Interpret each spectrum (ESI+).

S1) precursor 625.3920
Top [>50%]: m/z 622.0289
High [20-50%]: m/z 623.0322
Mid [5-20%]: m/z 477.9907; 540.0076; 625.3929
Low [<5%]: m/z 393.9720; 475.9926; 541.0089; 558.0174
Ion formula C32H58NaO10+; adduct and structure open. This ion alone may not settle the call. Much of the strong signal is not assigned to this ion. Elutes at 6.6 min.

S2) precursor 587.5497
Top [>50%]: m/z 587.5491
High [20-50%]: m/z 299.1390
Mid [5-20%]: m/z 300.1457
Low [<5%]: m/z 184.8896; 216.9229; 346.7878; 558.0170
Ion formula C36H72N2NaO2+; adduct and structure open. This ion alone may not settle the call. Elutes at 9.4 min.

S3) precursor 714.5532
Top [>50%]: m/z 262.2532 [C18H32N+]
Mid [5-20%]: m/z 250.2524 [C17H32N+]; 263.2556; 272.2574 [C16H34NO2+]; 280.2632 [C18H34NO+]; 516.4780 [C34H62NO2+]; 517.4800; 518.4902 [C34H64NO2+]; 534.4883 [C34H64NO3+]; 696.5442
Tentatively the lipid HexCer 34:2;O3 (C40H75NO9, [M+H]+). Elutes at 9.2 min.

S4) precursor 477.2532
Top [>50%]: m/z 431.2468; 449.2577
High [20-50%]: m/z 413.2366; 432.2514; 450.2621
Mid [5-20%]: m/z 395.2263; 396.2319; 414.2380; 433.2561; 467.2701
Losses from the precursor: CO to 449.2577, CH2O2 to 431.2468, CH2O2 + H2O to 413.2366. Tentative formulas, best first: C23H43O6P2+ (score 0.34, explains 62%). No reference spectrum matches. Elutes at 5.8 min.

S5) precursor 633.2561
Top [>50%]: m/z 299.1391 [C17H19N2O3+]
High [20-50%]: m/z 633.2564 [C33H37N4O9+ (precursor)]
Mid [5-20%]: m/z 255.1123 [C15H15N2O2+]; 286.1306; 300.1423; 301.1202 [C21H17O2+]; 327.1355; 427.1512 [C27H23O5+]; 429.1619
Low [<5%]: m/z 430.1672
Best ion formula, uncertain: C33H37N4O9+. Elutes at 5.0 min.

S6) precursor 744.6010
Top [>50%]: m/z 264.2689 [C18H34N+]
High [20-50%]: m/z 546.5275
Mid [5-20%]: m/z 252.2696; 265.2716; 282.2797; 534.5243 [C35H68NO2+]; 547.5215 [C40H67+]; 548.5386 [C36H70NO2+]; 564.5315 [C36H70NO3+]; 565.5421
Tentatively the lipid HexCer 36:1;O3 (C42H81NO9, [M+H]+). Elutes at 10.1 min.

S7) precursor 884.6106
Top [>50%]: m/z 884.6079 [C46H87NNaO13+ (precursor)]
Mid [5-20%]: m/z 538.5163 [C34H68NO3+]
Low [<5%]: m/z 266.2835 [C18H36N+]; 284.8098; 539.5248; 540.5419; 556.5375; 557.5297 [C38H69O2+]; 740.5531
Likely the lipid Hex2Cer 34:1;O2 (C46H87NO13, [M+Na]+). This ion alone may not settle the call. Elutes at 9.3 min.

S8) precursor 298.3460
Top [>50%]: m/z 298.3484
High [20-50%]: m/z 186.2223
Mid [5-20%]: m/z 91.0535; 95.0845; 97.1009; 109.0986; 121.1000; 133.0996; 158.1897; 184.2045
Low-mass fragments fit 158.1897 C10H24N+, 97.1009 C7H13+, 95.0845 C7H11+, 91.0535 C7H7+. Often a marker: 91.0535 (benzyl or tropylium); isomers are possible. Formula: undetermined. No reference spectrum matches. Elutes at 6.6 min.

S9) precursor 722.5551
Top [>50%]: m/z 722.5544 [C40H77NNaO8+ (precursor)]
Mid [5-20%]: m/z 539.5226
Low [<5%]: m/z 272.2545; 273.2611; 284.2939 [C18H38NO+]; 285.2969; 521.5159; 538.5216; 540.5284; 557.5396
Tentatively the lipid HexCer 34:1;O2 (C40H77NO8, [M+Na]+). This ion alone may not settle the call. Elutes at 9.7 min.

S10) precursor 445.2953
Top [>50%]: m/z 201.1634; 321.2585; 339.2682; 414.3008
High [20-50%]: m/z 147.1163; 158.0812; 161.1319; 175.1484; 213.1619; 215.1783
Low-mass fragments fit 161.1319 C12H17+, 158.0812 C7H12NO3+, 147.1163 C11H15+. Formula: undetermined. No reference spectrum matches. Elutes at 5.2 min.

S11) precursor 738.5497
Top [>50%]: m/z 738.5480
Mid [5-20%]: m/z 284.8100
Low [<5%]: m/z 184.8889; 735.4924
Ion formula C40H77NNaO9+; adduct and structure open. This ion alone may not settle the call. Elutes at 9.3 min.

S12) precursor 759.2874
Top [>50%]: m/z 759.2875 [C39H43N4O12+ (precursor)]
High [20-50%]: m/z 297.1231 [C17H17N2O3+]; 583.2551; 741.2758 [C39H41N4O11+]
Mid [5-20%]: m/z 298.1255; 473.1551 [C23H25N2O9+]; 523.2338; 584.2581; 625.2672; 742.2771
C39H43N4O12+; most likely C39H42N4O12 as [M+H]+. No structure assigned. Class: Tetrapyrroles and derivatives. Elutes at 4.8 min.

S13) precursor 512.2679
Top [>50%]: m/z 133.1009 [C10H13+]; 145.1009 [C11H13+]; 159.1161 [C12H15+]; 321.2572 [C24H33+]; 339.2682 [C24H35O+]
High [20-50%]: m/z 147.1165 [C11H15+]; 157.1004 [C12H13+]; 161.1324 [C12H17+]; 211.1480 [C16H19+]; 322.2605
Best ion formula, uncertain: C26H42NO7S+. Class: Steroids and steroid derivatives. Elutes at 4.9 min.
Possible structures for C26H41NO7S [M+H]+ (probability): CC(CCC(=O)NCC(=O)O)C1CCC2C3CC=C4CC(OS(=O)(=O)O)CCC4(C)C3CCC12C (13%); none of these (87%)

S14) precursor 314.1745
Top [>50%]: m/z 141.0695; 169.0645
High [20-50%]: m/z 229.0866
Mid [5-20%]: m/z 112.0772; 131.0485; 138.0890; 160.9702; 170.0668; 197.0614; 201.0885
Tentative formulas, best first: C19H24NO3+ (score 0.89, explains 53%). Under C19H24NO3+: main product ions: 169.0645 C12H9O+, 141.0695 C11H9+, 131.0485 C9H7O+. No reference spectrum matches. Elutes at 5.3 min.

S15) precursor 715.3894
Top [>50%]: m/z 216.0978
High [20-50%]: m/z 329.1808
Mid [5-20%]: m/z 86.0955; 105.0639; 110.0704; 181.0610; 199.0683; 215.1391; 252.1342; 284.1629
Low-mass fragments fit 110.0704 C5H8N3+, 86.0955 C5H12N+. Often a marker: 86.0955 (leucine or isoleucine immonium); isomers are possible. Formula: undetermined. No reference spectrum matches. Elutes at 5.0 min.

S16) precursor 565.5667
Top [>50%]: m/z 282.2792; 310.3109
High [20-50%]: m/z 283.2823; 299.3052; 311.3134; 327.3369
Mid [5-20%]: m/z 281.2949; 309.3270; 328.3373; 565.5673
Best ion formula, uncertain: C36H73N2O2+. The call may need more than this one scan. Elutes at 9.5 min.

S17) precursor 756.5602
Top [>50%]: m/z 756.5602 [C40H79NNaO10+ (precursor)]
Low [<5%]: m/z 502.3340; 576.5007; 594.5078 [C36H68NO5+]
Likely the lipid HexCer 34:0;O4 (C40H79NO10, [M+Na]+). Elutes at 9.2 min.

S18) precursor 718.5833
Top [>50%]: m/z 538.5199 [C34H68NO3+]
High [20-50%]: m/z 284.2952; 539.5231; 556.5305 [C34H70NO4+]
Mid [5-20%]: m/z 266.2842 [C18H36N+]; 272.2578 [C16H34NO2+]; 285.2981; 520.5087 [C34H66NO2+]; 540.5251; 557.5336
Likely the lipid HexCer 34:0;O3 (C40H79NO9, [M+H]+). Elutes at 9.7 min.

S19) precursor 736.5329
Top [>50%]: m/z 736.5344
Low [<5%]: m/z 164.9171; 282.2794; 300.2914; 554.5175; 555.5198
Ion formula C40H75NNaO9+; adduct and structure open. This ion alone may not settle the call. Elutes at 9.2 min.

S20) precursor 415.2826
Top [>50%]: m/z 415.2821 [C24H40NaO4+ (precursor)]
Mid [5-20%]: m/z 110.0706; 156.0734; 175.1503; 221.1526 [C14H21O2+]; 357.2764; 395.2292; 413.2280
Low [<5%]: m/z 109.1022; 133.0633 [C9H9O+]
[M+Na]+ of C24H40O4; probably ChenoDeoxyCholic acid, CC(CCC(=O)O)C1CCC2C3C(O)CC4CC(O)CCC4(C)C3CCC12C or a near isomer. Class: Steroids and steroid derivatives. This scan alone may not settle the call. Elutes at 5.9 min.
Possible structures for C24H40O4 [M+Na]+ (probability): Deoxycholic acid, CC(CCC(=O)O)C1CCC2C3CCC4CC(O)CCC4(C)C3CC(O)C12C (30%); ChenoDeoxyCholic acid, CC(CCC(=O)O)C1CCC2C3C(O)CC4CC(O)CCC4(C)C3CCC12C (6%); CC(CCC(=O)O)C1CCC2C3CCC4CC(O)CCC4(C)C3C(O)CC12C (4%); Hyodeoxycholic acid, CC(CCC(=O)O)C1CCC2C3CC(O)C4CC(O)CCC4(C)C3CCC12C (3%); none of these (57%)

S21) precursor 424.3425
Top [>50%]: m/z 85.0278 [C4H5O2+]; 424.3421 [C25H46NO4+ (precursor)]
Mid [5-20%]: m/z 86.0318; 95.0860 [C7H11+]; 135.1171 [C10H15+]; 144.1009 [C7H14NO2+]; 317.1812; 335.1934
Low [<5%]: m/z 97.1008 [C7H13+]; 147.1157 [C11H15+]
Ion formula C25H46NO4+; adduct and structure open. Elutes at 6.4 min.

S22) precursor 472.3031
Top [>50%]: m/z 472.3031 [C26H43NNaO5+ (precursor)]
Mid [5-20%]: m/z 397.2726 [C26H37O3+]; 454.2929 [C26H41NNaO4+]
Low [<5%]: m/z 339.2678 [C24H35O+]; 398.2755; 414.3000 [C26H40NO3+]; 415.3027; 452.2494; 455.2957; 470.2577
[M+Na]+ of C26H43NO5; best candidate, uncertain: glycodeoxycholic acid, CC(CCC(=O)NCC(=O)O)C1CCC2C3CCC4CC(O)CCC4(C)C3CC(O)C12C. Class: Steroids and steroid derivatives. Elutes at 5.3 min.
Possible structures for C26H43NO5 [M+Na]+ (probability): glycodeoxycholic acid, CC(CCC(=O)NCC(=O)O)C1CCC2C3CCC4CC(O)CCC4(C)C3CC(O)C12C (62%); CC(CCC(=O)NCC(=O)O)C1CCC2C3C(O)CC4CCCCC4(C)C3CC(O)C12C (in silico) (3%); none of these (35%)

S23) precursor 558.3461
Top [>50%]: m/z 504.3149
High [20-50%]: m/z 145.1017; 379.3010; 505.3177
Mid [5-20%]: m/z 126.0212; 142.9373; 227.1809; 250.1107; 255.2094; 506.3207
Ion formula C29H52NO7S+; adduct and structure open. Elutes at 5.0 min.

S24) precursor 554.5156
Top [>50%]: m/z 264.2686 [C18H34N+]
High [20-50%]: m/z 252.2697
Mid [5-20%]: m/z 265.2701; 282.2781 [C18H36NO+]; 518.4981; 551.6282
Low [<5%]: m/z 253.2682; 266.2754; 283.2833; 300.2834
Best ion formula, uncertain: C34H68NO4+. This scan alone may not settle the call. Elutes at 10.2 min.

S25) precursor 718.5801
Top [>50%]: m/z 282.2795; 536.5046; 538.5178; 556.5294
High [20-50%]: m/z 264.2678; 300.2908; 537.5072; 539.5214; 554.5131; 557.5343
C40H80NO9+; most likely C40H79NO9 as [M+H]+. No structure assigned. Elutes at 9.3 min.

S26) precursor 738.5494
Top [>50%]: m/z 738.5502 [C40H77NNaO9+ (precursor)]
Low [<5%]: m/z 484.3218 [C24H47NNaO7+]; 736.5289
[M+Na]+ of HexCer 34:1;O3, C40H77NO9. This ion alone may not settle the call. Elutes at 9.5 min.

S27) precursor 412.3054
Top [>50%]: m/z 119.0848 [C9H11+]
High [20-50%]: m/z 85.0280 [C4H5O2+]; 107.0852 [C8H11+]; 412.3041 [C23H42NO5+ (precursor)]
Mid [5-20%]: m/z 95.0852 [C7H11+]; 109.1021; 120.0909; 135.0786; 144.1004 [C7H14NO2+]; 209.1892 [C14H25O+]
Best ion formula, uncertain: C23H42NO5+. This scan alone may not settle the call. Elutes at 5.7 min.

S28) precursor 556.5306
Top [>50%]: m/z 264.2674 [C18H34N+]
High [20-50%]: m/z 252.2683 [C17H34N+]; 282.2784 [C18H36NO+]
Mid [5-20%]: m/z 184.8880; 253.2785; 265.2729; 283.2863; 300.2912; 518.4935; 538.5190 [C34H68NO3+]
Tentatively the lipid Cer 34:0;O3 (C34H69NO4, [M+H]+). Elutes at 10.2 min.

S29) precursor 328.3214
Top [>50%]: m/z 328.3207 [C20H42NO2+ (precursor)]
Mid [5-20%]: m/z 186.2221; 188.1643 [C10H22NO2+]
Low [<5%]: m/z 83.0857 [C6H11+]; 98.9733; 170.1529 [C10H20NO+]; 189.1661; 190.9830; 197.1140; 239.1070
Ion formula C20H42NO2+; adduct and structure open. This scan alone may not settle the call. Elutes at 5.3 min.

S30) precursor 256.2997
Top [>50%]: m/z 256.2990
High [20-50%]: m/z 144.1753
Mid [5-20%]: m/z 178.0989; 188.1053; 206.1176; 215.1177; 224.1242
Best ion formula, uncertain: C17H38N+. Elutes at 5.5 min.

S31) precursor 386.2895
Top [>50%]: m/z 95.0850 [C7H11+]; 386.2896 [C21H40NO5+ (precursor)]
High [20-50%]: m/z 109.1005 [C8H13+]; 165.1632 [C12H21+]; 183.1740 [C12H23O+]
Mid [5-20%]: m/z 81.0692 [C6H9+]; 83.0847 [C6H11+]; 97.1001 [C7H13+]; 123.1161 [C9H15+]; 144.1010 [C7H14NO2+]
C21H40NO5+; most likely C21H39NO5 as [M+H]+. No structure assigned. Elutes at 5.2 min.

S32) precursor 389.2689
Top [>50%]: m/z 335.2367 [C24H31O+]; 353.2470 [C24H33O2+]
High [20-50%]: m/z 157.1001 [C12H13+]; 183.1169 [C14H15+]; 227.1430 [C16H19O+]; 245.1521 [C16H21O2+]; 317.2274; 336.2404; 354.2505; 371.2561 [C24H35O3+]
Likely 7-Ketodeoxycholic acid, CC(CCC(=O)O)C1CCC2C3C(=O)CC4CC(O)CCC4(C)C3CC(O)C12C (C24H38O5, [M+H-H2O]+). Class: Steroids and steroid derivatives. Elutes at 4.8 min.
Possible structures (probability): 7-Ketodeoxycholic acid, CC(CCC(=O)O)C1CCC2C3C(=O)CC4CC(O)CCC4(C)C3CC(O)C12C as [M+H-H2O]+ (74%); 9(11),(5beta)-Cholenic acid-3alpha-ol-12-one, CC(CCC(=O)O)C1CCC2C3CCC4CC(O)CCC4(C)C3=CC(=O)C12C as [M+H]+ (4%); none of these (22%)

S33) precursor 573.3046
Top [>50%]: m/z 313.2735 [C19H37O3+]
High [20-50%]: m/z 314.2765
Mid [5-20%]: m/z 155.0100 [C3H8O5P+]
Likely the lipid LPI 16:0 (C25H49O12P, [M+H]+). Elutes at 6.2 min.

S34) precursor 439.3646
Top [>50%]: m/z 439.3636 [C24H47N4O3+ (precursor)]
High [20-50%]: m/z 158.0923 [C6H12N3O2+]; 175.1194; 380.3157 [C23H42NO3+]
Mid [5-20%]: m/z 70.0658 [C4H8N+]; 112.0878; 115.0863 [C5H11N2O+]; 116.0706 [C5H10NO2+]; 422.3375 [C24H44N3O3+]; 423.3451 [C24H45N3O3+•]
Tentatively the lipid FA 18:1 amide of arginine (C24H46N4O3, [M+H]+). Elutes at 6.3 min.

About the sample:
Species: Homo sapiens
Acquired on: maXis
Preparation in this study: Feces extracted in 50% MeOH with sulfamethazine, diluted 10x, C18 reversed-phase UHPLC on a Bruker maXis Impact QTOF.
This injection: method: C18 RP-UHPLC, Bruker maXis Impact; clinical group: HIV infection with opioid and methamphetamine addiction; extract: 50% methanol; treatment: no buffer; material: feces
Project: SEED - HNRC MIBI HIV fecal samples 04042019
